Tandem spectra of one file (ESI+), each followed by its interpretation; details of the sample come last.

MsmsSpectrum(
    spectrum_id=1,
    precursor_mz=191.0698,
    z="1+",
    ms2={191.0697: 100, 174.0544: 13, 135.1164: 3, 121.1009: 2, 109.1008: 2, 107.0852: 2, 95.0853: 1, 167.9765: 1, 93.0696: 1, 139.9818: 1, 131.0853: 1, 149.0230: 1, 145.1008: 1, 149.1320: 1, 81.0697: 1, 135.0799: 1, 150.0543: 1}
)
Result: Probably not a sample metabolite as such: calcium adduct ion, CaC5H15N2O3+. Observed at 351 s.

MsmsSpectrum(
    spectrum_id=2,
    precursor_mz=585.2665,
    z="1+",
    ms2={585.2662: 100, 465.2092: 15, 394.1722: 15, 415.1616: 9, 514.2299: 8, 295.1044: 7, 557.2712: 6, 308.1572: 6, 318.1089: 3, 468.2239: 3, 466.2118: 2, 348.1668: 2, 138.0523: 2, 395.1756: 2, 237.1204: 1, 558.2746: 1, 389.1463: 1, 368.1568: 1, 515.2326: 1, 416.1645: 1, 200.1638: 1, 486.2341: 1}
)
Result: Ion C31H38N4NaO6+, likely [M+Na]+ of C31H38N4O6; structure open. Observed at 352 s.
Structure candidates for C31H38N4O6 [M+Na]+, most likely first: CC1NC(=O)C(C(C)C)NC(=O)C2CCCN2C(=O)C(Cc2ccccc2)NC(=O)C(Cc2ccccc2)OC1=O (in silico) (0.12) | other (0.88)
Peak formulas, by exact mass: m/z 138.0523 C5H9NNaO2+ | m/z 200.1638 C11H22NO2+ | m/z 237.1204 C10H18N2NaO3+ | m/z 295.1044 C15H16N2NaO3+ | m/z 308.1572 C13H23N3NaO4+ | m/z 318.1089 C18H17NNaO3+ | m/z 348.1668 C19H23N3NaO2+ | m/z 368.1568 C18H23N3NaO4+ | m/z 389.1463 C21H22N2NaO4+ | m/z 394.1722 C20H25N3NaO4+ | m/z 465.2092 C23H30N4NaO5+ | m/z 468.2239 C27H31N3NaO3+ | m/z 486.2341 C27H33N3NaO4+ (loss of C4H5NO2) | m/z 514.2299 C28H33N3NaO5+ (loss of C3H5NO) | m/z 557.2712 C30H38N4NaO5+ (loss of CO) | m/z 585.2662 C31H38N4NaO6+ precursor

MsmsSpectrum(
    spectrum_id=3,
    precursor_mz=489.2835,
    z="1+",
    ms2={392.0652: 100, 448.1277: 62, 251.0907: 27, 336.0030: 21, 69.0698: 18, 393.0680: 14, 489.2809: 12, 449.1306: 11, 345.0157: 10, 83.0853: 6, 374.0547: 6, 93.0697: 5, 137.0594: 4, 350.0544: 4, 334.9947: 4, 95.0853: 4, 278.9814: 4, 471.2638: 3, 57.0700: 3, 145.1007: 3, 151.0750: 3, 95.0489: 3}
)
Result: Ion formula probably C28H41O7+. Much of the strong signal is not assigned to this ion. Observed at 353 s.

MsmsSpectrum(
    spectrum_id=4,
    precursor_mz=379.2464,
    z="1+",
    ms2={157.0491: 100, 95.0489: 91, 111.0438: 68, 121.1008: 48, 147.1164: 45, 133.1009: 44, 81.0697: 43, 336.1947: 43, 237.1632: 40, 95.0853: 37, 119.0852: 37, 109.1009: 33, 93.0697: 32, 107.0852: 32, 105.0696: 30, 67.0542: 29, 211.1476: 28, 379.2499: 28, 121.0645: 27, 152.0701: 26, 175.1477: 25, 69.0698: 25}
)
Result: Ion C22H35O5+, likely [M+H]+ of C22H34O5; structure open. Observed at 353 s.
Peak formulas, by exact mass: m/z 67.0542 C5H7+ | m/z 69.0698 C5H9+ | m/z 81.0697 C6H9+ | m/z 93.0697 C7H9+ | m/z 95.0489 C6H7O+ | m/z 95.0853 C7H11+ | m/z 105.0696 C8H9+ | m/z 107.0852 C8H11+ | m/z 109.1009 C8H13+ | m/z 111.0438 C6H7O2+ | m/z 119.0852 C9H11+ | m/z 121.0645 C8H9O+ | m/z 133.1009 C10H13+ | m/z 147.1164 C11H15+ | m/z 157.0491 C7H9O4+ | m/z 175.1477 C13H19+ | m/z 379.2499 C22H35O5+ precursor

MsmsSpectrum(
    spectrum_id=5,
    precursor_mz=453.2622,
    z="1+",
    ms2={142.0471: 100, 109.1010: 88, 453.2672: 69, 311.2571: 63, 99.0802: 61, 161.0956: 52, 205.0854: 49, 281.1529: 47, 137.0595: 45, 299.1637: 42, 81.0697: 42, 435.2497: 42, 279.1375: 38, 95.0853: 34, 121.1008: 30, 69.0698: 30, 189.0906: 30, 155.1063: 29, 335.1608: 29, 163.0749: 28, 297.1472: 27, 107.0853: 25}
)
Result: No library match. No formula scored well. By mass alone: 155.1063 C9H15O2+, 137.0595 C8H9O2+, 109.1010 C8H13+, 107.0853 C8H11+, 99.0802 C6H11O+, 95.0853 C7H11+, 81.0697 C6H9+, 69.0698 C5H9+. Observed at 353 s.

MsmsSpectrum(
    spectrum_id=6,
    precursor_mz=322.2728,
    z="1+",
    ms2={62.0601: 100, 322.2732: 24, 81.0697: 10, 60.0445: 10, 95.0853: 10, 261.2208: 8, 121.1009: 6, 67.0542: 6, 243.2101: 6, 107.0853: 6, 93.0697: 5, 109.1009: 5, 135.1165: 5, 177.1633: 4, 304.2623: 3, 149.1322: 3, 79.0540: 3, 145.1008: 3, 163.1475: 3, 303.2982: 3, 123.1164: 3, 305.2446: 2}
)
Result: Tentatively the lipid NAE 18:3 (C20H35NO2, [M+H]+). Observed at 354 s.
Peak formulas, by exact mass: m/z 60.0445 C2H6NO+ | m/z 62.0601 C2H8NO+ | m/z 67.0542 C5H7+ | m/z 81.0697 C6H9+ | m/z 93.0697 C7H9+ | m/z 95.0853 C7H11+ | m/z 107.0853 C8H11+ | m/z 109.1009 C8H13+ | m/z 135.1165 C10H15+ | m/z 243.2101 C18H27+ (loss of C2H9NO2) | m/z 261.2208 C18H29O+ (loss of C2H7NO) | m/z 322.2732 C20H36NO2+ precursor

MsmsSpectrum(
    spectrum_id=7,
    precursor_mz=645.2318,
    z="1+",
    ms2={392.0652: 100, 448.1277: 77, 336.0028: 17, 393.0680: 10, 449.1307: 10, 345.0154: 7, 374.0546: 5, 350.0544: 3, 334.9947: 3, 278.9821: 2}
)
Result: Ion formula probably C33H39O13+. The selected precursor is its M+2 isotope peak. Observed at 354 s.

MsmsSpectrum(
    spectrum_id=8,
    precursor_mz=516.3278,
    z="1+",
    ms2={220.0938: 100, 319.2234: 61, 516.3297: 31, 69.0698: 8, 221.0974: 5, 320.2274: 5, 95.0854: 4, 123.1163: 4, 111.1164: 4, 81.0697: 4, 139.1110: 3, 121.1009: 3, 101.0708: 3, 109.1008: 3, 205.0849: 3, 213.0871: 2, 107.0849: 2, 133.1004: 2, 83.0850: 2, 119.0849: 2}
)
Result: Ion C28H47NNaO6+, likely [M+Na]+ of C28H47NO6; structure open. Observed at 354 s.
Peak formulas, by exact mass: m/z 69.0698 C5H9+ | m/z 95.0854 C7H11+ | m/z 111.1164 C8H15+ | m/z 123.1163 C9H15+ | m/z 220.0938 C10H15NNaO3+ | m/z 319.2234 C18H32NaO3+ | m/z 516.3297 C28H47NNaO6+ precursor

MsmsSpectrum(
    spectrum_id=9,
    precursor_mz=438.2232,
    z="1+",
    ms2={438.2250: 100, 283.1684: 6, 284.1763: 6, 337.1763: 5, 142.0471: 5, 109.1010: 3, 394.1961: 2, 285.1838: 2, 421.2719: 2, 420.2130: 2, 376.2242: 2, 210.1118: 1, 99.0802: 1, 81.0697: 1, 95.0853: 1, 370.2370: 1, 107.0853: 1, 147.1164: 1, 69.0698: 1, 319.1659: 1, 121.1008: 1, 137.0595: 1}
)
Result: Ion formula probably C24H33NNaO5+. Another ion of the same compound would help confirm this. Observed at 355 s.
Peak formulas, by exact mass: m/z 69.0698 C5H9+ | m/z 81.0697 C6H9+ | m/z 95.0853 C7H11+ | m/z 99.0802 C6H11O+ | m/z 107.0853 C8H11+ | m/z 109.1010 C8H13+ | m/z 137.0595 C8H9O2+ | m/z 142.0471 C4H9NNaO3+ | m/z 147.1164 C11H15+ | m/z 210.1118 C11H16NO3+ | m/z 283.1684 C19H23O2+ | m/z 284.1763 C19H24O2+• | m/z 285.1838 C19H25O2+ | m/z 319.1659 C20H24NaO2+ | m/z 337.1763 C20H26NaO3+ | m/z 370.2370 C23H32NO3+ (loss of CHNaO2) | m/z 376.2242 C23H31NNaO2+ (loss of CH2O3) | m/z 420.2130 C24H31NNaO4+ (loss of H2O) | m/z 438.2250 C24H33NNaO5+ precursor

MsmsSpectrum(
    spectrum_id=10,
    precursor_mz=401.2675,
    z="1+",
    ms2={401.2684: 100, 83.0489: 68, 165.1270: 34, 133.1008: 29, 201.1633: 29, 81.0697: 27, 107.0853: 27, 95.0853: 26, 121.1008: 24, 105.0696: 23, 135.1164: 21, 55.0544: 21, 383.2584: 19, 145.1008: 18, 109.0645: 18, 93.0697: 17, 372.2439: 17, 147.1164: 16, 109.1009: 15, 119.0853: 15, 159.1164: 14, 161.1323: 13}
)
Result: Ion C25H37O4+, likely [M+H]+ of C25H36O4; structure open. Likely class: Prenol lipids. Observed at 356 s.
Peak formulas, by exact mass: m/z 55.0544 C4H7+ | m/z 81.0697 C6H9+ | m/z 83.0489 C5H7O+ | m/z 93.0697 C7H9+ | m/z 95.0853 C7H11+ | m/z 105.0696 C8H9+ | m/z 107.0853 C8H11+ | m/z 109.0645 C7H9O+ | m/z 109.1009 C8H13+ | m/z 119.0853 C9H11+ | m/z 133.1008 C10H13+ | m/z 135.1164 C10H15+ | m/z 145.1008 C11H13+ | m/z 147.1164 C11H15+ | m/z 159.1164 C12H15+ | m/z 161.1323 C12H17+ | m/z 165.1270 C11H17O+ | m/z 201.1633 C15H21+ | m/z 383.2584 C25H35O3+ (loss of H2O) | m/z 401.2684 C25H37O4+ precursor

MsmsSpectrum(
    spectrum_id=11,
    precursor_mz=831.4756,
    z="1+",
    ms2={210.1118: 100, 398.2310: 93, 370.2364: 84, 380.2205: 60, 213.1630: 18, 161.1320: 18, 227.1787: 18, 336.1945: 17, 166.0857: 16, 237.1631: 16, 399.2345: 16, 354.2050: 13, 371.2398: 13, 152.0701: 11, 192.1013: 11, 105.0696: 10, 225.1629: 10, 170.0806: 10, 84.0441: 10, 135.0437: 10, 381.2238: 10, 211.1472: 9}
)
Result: Ion formula probably C48H67N2O10+. Observed at 356 s.
Peak formulas, by exact mass: m/z 84.0441 C4H6NO+ | m/z 105.0696 C8H9+ | m/z 135.0437 C8H7O2+ | m/z 152.0701 C8H10NO2+ | m/z 161.1320 C12H17+ | m/z 166.0857 C9H12NO2+ | m/z 170.0806 C8H12NO3+ | m/z 192.1013 C11H14NO2+ | m/z 210.1118 C11H16NO3+ | m/z 211.1472 C16H19+ | m/z 213.1630 C16H21+ | m/z 225.1629 C17H21+ | m/z 227.1787 C17H23+ | m/z 237.1631 C18H21+ | m/z 336.1945 C22H26NO2+ | m/z 354.2050 C22H28NO3+ | m/z 370.2364 C23H32NO3+ | m/z 380.2205 C24H30NO3+ | m/z 398.2310 C24H32NO4+

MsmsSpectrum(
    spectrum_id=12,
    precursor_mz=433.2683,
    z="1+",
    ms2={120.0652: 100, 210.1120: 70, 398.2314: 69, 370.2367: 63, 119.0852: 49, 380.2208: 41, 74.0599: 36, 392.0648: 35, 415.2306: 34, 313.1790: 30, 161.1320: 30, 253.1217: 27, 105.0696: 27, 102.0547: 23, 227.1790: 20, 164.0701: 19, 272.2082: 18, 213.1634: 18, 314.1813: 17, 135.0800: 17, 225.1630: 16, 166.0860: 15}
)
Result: Ion C24H37N2O5+, likely [M+NH4]+ of C24H33NO5; structure open. Observed at 356 s.
Peak formulas, by exact mass: m/z 74.0599 C3H8NO+ | m/z 102.0547 C4H8NO2+ | m/z 105.0696 C8H9+ | m/z 119.0852 C9H11+ | m/z 120.0652 C4H10NO3+ | m/z 135.0800 C9H11O+ | m/z 161.1320 C12H17+ | m/z 164.0701 C9H10NO2+ | m/z 166.0860 C9H12NO2+ | m/z 210.1120 C11H16NO3+ | m/z 213.1634 C16H21+ | m/z 225.1630 C17H21+ | m/z 227.1790 C17H23+ | m/z 313.1790 C20H25O3+ | m/z 370.2367 C23H32NO3+ (loss of CH5NO2) | m/z 380.2208 C24H30NO3+ (loss of 2 H2O + NH3) | m/z 398.2314 C24H32NO4+ (loss of H2O + NH3)

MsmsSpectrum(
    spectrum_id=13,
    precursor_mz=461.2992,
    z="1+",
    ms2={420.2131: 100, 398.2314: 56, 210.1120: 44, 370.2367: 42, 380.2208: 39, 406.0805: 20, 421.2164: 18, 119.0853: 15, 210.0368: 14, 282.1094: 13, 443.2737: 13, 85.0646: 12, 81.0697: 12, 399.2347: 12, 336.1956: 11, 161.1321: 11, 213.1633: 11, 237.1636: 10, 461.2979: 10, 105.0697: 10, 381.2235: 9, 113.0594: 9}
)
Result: Ion formula probably C26H41N2O5+. This spectrum alone may not be enough to confirm it. Observed at 356 s.
Peak formulas, by exact mass: m/z 81.0697 C6H9+ | m/z 85.0646 C5H9O+ | m/z 105.0697 C8H9+ | m/z 113.0594 C6H9O2+ | m/z 119.0853 C9H11+ | m/z 161.1321 C12H17+ | m/z 210.1120 C11H16NO3+ | m/z 213.1633 C16H21+ | m/z 237.1636 C18H21+ | m/z 370.2367 C23H32NO3+ (loss of C3H9NO2) | m/z 380.2208 C24H30NO3+ (loss of C2H11NO2) | m/z 398.2314 C24H32NO4+ (loss of C2H9NO) | m/z 461.2979 C26H41N2O5+ precursor

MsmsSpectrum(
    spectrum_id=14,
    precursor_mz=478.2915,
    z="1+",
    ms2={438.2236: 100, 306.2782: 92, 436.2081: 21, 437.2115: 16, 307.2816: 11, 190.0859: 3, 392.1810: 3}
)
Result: Ion formula probably C23H45NO7P+. Much of the strong signal is not assigned to this ion. Observed at 357 s.

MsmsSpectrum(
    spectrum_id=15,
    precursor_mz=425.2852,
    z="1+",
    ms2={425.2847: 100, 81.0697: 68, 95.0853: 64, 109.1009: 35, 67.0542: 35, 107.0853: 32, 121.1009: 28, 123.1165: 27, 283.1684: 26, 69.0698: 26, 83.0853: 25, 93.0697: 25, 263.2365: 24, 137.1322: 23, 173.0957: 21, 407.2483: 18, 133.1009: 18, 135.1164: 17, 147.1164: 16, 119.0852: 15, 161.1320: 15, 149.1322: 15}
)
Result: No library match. No formula scored well. By mass alone: 161.1320 C12H17+, 149.1322 C11H17+, 147.1164 C11H15+, 137.1322 C10H17+, 135.1164 C10H15+, 133.1009 C10H13+, 123.1165 C9H15+, 119.0852 C9H11+, 109.1009 C8H13+, 107.0853 C8H11+, 95.0853 C7H11+, 93.0697 C7H9+, 83.0853 C6H11+, 81.0697 C6H9+, 69.0698 C5H9+, 67.0542 C5H7+. Observed at 359 s.

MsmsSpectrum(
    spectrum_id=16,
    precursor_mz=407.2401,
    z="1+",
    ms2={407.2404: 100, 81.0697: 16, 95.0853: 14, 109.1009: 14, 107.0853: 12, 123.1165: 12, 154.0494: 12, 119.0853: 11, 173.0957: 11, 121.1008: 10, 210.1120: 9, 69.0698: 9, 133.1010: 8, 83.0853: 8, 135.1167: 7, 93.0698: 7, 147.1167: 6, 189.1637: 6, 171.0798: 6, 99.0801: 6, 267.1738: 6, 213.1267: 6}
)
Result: Ion C23H35O6+, likely [M+H]+ of C23H34O6; structure open. A better scan would help confirm this. Observed at 360 s.
Peak formulas, by exact mass: m/z 69.0698 C5H9+ | m/z 81.0697 C6H9+ | m/z 83.0853 C6H11+ | m/z 93.0698 C7H9+ | m/z 95.0853 C7H11+ | m/z 99.0801 C6H11O+ | m/z 107.0853 C8H11+ | m/z 109.1009 C8H13+ | m/z 119.0853 C9H11+ | m/z 123.1165 C9H15+ | m/z 133.1010 C10H13+ | m/z 135.1167 C10H15+ | m/z 147.1167 C11H15+ | m/z 171.0798 C12H11O+ | m/z 173.0957 C12H13O+ | m/z 189.1637 C14H21+ | m/z 213.1267 C15H17O+ | m/z 407.2404 C23H35O6+ precursor

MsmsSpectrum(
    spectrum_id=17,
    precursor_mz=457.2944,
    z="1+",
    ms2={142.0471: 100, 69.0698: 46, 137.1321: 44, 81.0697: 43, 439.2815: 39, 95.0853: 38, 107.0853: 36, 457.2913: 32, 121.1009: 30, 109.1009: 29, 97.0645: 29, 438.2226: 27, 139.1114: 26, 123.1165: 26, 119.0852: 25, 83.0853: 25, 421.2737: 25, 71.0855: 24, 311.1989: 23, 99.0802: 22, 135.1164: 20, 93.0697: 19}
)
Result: Ion formula C28H41O5+; adduct and structure open. Observed at 360 s.
Peak formulas, by exact mass: m/z 69.0698 C5H9+ | m/z 71.0855 C5H11+ | m/z 81.0697 C6H9+ | m/z 83.0853 C6H11+ | m/z 93.0697 C7H9+ | m/z 95.0853 C7H11+ | m/z 97.0645 C6H9O+ | m/z 99.0802 C6H11O+ | m/z 107.0853 C8H11+ | m/z 109.1009 C8H13+ | m/z 119.0852 C9H11+ | m/z 123.1165 C9H15+ | m/z 135.1164 C10H15+ | m/z 137.1321 C10H17+ | m/z 139.1114 C9H15O+ | m/z 311.1989 C21H27O2+ | m/z 421.2737 C28H37O3+ (loss of 2 H2O) | m/z 457.2913 C28H41O5+ precursor

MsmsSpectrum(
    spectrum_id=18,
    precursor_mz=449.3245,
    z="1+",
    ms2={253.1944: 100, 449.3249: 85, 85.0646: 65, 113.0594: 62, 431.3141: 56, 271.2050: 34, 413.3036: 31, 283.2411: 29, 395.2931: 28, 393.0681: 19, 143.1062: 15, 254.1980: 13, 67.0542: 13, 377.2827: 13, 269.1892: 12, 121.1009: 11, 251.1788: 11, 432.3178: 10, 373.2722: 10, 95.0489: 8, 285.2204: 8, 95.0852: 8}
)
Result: Ion formula probably C27H45O5+. Observed at 364 s.
Peak formulas, by exact mass: m/z 67.0542 C5H7+ | m/z 85.0646 C5H9O+ | m/z 95.0489 C6H7O+ | m/z 95.0852 C7H11+ | m/z 113.0594 C6H9O2+ | m/z 143.1062 C8H15O2+ | m/z 271.2050 C19H27O+ | m/z 283.2411 C21H31+ | m/z 285.2204 C20H29O+ | m/z 373.2722 C24H37O3+ (loss of C3H8O2) | m/z 377.2827 C27H37O+ (loss of H8O4) | m/z 395.2931 C27H39O2+ (loss of 3 H2O) | m/z 413.3036 C27H41O3+ (loss of 2 H2O) | m/z 431.3141 C27H43O4+ (loss of H2O) | m/z 449.3249 C27H45O5+ precursor

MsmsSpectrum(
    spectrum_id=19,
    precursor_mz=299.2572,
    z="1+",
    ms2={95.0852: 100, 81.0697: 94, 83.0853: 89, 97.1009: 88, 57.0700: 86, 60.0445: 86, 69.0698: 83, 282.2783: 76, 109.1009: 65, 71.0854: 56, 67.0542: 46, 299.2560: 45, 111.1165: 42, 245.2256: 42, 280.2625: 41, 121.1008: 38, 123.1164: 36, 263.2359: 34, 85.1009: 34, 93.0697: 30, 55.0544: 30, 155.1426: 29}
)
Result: Ion C18H35O3+, likely [M+H]+ of C18H34O3; structure open. Likely class: Fatty Acyls. Observed at 365 s.
Structure candidates for C18H34O3 [M+H]+, most likely first: 9-Oxooctadecanoic acid, CCCCCCCCCC(=O)CCCCCCCC(=O)O (0.46) | 10-Oxooctadecanoic acid, CCCCCCCCC(=O)CCCCCCCCC(=O)O (0.05) | FA 18:1+1O, CCCCCCCCC1OC1CCCCCCCC(=O)O (0.04) | other (0.45)
Peak formulas, by exact mass: m/z 55.0544 C4H7+ | m/z 57.0700 C4H9+ | m/z 67.0542 C5H7+ | m/z 69.0698 C5H9+ | m/z 71.0854 C5H11+ | m/z 81.0697 C6H9+ | m/z 83.0853 C6H11+ | m/z 85.1009 C6H13+ | m/z 93.0697 C7H9+ | m/z 95.0852 C7H11+ | m/z 97.1009 C7H13+ | m/z 109.1009 C8H13+ | m/z 111.1165 C8H15+ | m/z 123.1164 C9H15+ | m/z 155.1426 C10H19O+ | m/z 245.2256 C18H29+ (loss of 3 H2O) | m/z 263.2359 C18H31O+ (loss of 2 H2O) | m/z 299.2560 C18H35O3+ precursor

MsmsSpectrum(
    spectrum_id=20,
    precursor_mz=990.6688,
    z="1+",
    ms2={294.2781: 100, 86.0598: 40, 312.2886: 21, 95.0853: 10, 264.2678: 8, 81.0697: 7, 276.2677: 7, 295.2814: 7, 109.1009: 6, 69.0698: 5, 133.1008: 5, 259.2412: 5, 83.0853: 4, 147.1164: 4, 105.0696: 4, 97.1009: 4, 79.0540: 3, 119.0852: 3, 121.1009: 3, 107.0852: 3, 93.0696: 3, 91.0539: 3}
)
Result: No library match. No formula scored well. By mass alone: 109.1009 C8H13+, 95.0853 C7H11+, 86.0598 C4H8NO+, 81.0697 C6H9+. Observed at 365 s.

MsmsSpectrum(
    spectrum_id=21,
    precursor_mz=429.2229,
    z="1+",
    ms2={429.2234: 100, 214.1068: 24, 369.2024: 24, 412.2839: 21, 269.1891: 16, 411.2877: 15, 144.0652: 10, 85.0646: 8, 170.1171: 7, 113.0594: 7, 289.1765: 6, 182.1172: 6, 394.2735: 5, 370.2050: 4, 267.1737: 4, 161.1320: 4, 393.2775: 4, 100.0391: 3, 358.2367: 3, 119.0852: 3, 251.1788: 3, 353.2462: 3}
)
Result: Ion C23H34NaO6+, likely [M+Na]+ of C23H34O6; structure open. Observed at 366 s.

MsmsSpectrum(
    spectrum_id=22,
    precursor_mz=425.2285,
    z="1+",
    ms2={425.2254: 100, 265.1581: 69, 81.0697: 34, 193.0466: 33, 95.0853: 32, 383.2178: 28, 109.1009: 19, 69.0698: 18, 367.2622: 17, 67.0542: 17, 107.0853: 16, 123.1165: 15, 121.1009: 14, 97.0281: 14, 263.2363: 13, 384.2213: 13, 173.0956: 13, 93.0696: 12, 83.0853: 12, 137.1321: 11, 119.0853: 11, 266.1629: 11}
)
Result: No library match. Ranked ion formulas (unconfirmed): C24H34NaO5+ 0.10. Neutral losses: C2H2O to 383.2178. By mass alone: 137.1321 C10H17+, 123.1165 C9H15+, 119.0853 C9H11+, 109.1009 C8H13+, 107.0853 C8H11+, 97.0281 C5H5O2+, 95.0853 C7H11+, 93.0696 C7H9+, 83.0853 C6H11+, 81.0697 C6H9+, 69.0698 C5H9+, 67.0542 C5H7+. Observed at 368 s.

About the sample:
Species: Alternaria
Mass spectrometer: Q Exactive
Study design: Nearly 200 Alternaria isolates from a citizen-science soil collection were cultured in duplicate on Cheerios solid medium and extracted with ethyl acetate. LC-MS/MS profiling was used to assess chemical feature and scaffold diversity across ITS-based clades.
Time: 3 weeks
Method: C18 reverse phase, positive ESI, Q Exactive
Material: fungal culture extract
Extract: ethyl acetate
Data set: Chemical and Genetic Fungal Diversity
Accession: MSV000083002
